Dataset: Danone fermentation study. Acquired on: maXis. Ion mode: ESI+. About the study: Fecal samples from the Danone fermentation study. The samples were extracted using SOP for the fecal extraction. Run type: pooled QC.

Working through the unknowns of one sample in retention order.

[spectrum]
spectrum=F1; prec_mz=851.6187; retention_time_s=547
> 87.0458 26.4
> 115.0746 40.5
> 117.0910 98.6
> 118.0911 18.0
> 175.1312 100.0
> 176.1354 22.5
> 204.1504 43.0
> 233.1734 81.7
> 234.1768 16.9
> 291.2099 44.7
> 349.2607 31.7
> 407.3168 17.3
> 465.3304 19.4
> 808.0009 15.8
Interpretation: Small ions: 117.0910 C6H13O2+. Formula: undetermined. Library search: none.

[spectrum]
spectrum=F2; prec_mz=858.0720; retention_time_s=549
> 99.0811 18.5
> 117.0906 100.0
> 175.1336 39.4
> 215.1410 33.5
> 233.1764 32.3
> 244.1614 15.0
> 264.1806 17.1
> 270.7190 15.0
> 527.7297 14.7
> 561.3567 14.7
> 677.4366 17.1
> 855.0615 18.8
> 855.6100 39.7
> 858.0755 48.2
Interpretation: Small ions: 99.0811 C6H11O+. Formula: undetermined. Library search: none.

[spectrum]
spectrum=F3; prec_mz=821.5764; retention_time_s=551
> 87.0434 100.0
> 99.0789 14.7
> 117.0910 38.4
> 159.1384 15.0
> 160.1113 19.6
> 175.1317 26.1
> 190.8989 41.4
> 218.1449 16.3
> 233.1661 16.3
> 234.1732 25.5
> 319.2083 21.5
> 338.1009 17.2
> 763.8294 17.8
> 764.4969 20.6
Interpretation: Small ions: 160.1113 C11H14N+, 159.1384 C9H19O2+, 117.0910 C6H13O2+, 87.0434 C4H7O2+. Formula: undetermined. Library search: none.

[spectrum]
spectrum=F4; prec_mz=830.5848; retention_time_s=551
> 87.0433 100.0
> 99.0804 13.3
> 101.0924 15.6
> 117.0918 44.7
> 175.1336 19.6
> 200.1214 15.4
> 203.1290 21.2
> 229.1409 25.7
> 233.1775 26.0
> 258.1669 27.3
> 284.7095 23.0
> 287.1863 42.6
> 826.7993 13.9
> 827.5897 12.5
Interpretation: Small ions: 99.0804 C6H11O+, 87.0433 C4H7O2+. Formula: undetermined. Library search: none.

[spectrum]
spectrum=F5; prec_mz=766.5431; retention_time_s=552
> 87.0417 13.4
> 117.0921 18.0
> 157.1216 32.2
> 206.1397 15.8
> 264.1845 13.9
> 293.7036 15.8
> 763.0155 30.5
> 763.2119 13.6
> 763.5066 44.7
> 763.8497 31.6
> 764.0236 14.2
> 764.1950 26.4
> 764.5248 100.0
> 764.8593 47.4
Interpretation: Tentative composition C43H77NO8P+. This scan alone may not settle the call.

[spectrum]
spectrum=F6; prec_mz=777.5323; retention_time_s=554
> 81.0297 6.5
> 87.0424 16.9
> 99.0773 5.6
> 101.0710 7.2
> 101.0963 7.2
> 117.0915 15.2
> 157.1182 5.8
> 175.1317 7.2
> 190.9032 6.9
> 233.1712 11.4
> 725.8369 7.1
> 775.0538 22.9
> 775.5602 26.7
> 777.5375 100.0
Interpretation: Small ions: 117.0915 C6H13O2+, 101.0963 C6H13O+, 101.0710 C4H9N2O+. Formula: undetermined. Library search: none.

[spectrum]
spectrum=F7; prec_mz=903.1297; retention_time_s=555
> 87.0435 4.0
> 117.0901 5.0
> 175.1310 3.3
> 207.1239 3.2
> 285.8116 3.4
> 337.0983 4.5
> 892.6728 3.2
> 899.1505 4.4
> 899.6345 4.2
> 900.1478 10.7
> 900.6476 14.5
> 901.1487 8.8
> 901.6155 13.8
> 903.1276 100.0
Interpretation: Small ions: 87.0435 C4H7O2+. Formula: undetermined. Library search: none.

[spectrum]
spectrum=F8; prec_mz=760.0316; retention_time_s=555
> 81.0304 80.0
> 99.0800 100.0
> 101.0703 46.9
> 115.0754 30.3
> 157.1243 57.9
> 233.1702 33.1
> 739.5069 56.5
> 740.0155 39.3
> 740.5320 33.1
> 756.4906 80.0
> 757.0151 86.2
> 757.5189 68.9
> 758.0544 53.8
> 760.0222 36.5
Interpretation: Small ions: 115.0754 C6H11O2+, 101.0703 C4H9N2O+. Formula: undetermined. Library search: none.

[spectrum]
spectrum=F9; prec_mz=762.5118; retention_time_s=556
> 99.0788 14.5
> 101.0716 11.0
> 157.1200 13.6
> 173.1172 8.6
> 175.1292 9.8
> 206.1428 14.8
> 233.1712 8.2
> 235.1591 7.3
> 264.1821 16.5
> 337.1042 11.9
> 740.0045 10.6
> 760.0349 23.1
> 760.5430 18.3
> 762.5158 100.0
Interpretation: Small ions: 173.1172 C9H17O3+, 101.0716 C4H9N2O+. Formula: undetermined. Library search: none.

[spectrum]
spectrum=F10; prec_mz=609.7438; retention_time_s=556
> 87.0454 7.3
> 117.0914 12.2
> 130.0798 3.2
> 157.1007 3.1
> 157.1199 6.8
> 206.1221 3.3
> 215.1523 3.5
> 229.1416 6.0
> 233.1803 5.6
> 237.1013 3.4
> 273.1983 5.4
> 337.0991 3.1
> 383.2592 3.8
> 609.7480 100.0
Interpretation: Small ions: 157.1007 C12H13+, 117.0914 C6H13O2+. Formula: undetermined. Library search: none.

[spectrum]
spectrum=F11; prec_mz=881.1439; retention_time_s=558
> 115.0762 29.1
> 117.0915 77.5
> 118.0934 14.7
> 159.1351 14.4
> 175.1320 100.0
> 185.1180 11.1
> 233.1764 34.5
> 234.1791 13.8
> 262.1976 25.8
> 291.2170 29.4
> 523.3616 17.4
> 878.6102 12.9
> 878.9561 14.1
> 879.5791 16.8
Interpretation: Small ions: 117.0915 C6H13O2+. Formula: undetermined. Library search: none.

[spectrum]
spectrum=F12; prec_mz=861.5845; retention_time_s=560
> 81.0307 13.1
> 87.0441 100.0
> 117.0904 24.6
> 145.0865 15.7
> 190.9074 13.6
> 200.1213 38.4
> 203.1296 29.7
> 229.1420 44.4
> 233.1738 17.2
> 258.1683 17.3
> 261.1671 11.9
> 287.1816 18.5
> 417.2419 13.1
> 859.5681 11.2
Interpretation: Small ions: 145.0865 C7H13O3+, 87.0441 C4H7O2+. Formula: undetermined. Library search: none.

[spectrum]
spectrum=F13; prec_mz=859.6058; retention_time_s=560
> 87.0437 100.0 <C4H7O2+>
> 101.0945 23.3
> 115.0721 11.3
> 117.0888 19.8
> 145.0850 12.2 <C7H13O3+>
> 175.1343 21.2
> 200.1210 32.4
> 203.1268 15.6 <C10H19O4+>
> 229.1421 51.0 <C12H21O4+>
> 233.1745 10.3 <C12H25O4+>
> 258.1622 16.4 <C17H22O2+•>
> 261.1681 16.4 <C13H25O5+>
> 287.1826 40.5 <C13H28NaO5+>
> 287.6845 12.6
Interpretation: Tentative composition C52H84NaO8+.

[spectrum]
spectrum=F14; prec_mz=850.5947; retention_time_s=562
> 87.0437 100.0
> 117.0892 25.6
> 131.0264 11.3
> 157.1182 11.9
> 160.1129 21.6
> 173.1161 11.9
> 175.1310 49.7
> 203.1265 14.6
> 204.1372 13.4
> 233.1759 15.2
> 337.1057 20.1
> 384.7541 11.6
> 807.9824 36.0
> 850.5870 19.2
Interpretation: Tentative composition C48H85NO9P+.

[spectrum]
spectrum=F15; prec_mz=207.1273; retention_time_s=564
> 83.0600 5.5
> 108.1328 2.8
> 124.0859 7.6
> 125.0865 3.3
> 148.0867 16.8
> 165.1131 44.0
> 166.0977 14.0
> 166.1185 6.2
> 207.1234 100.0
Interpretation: Formula: undetermined. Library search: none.
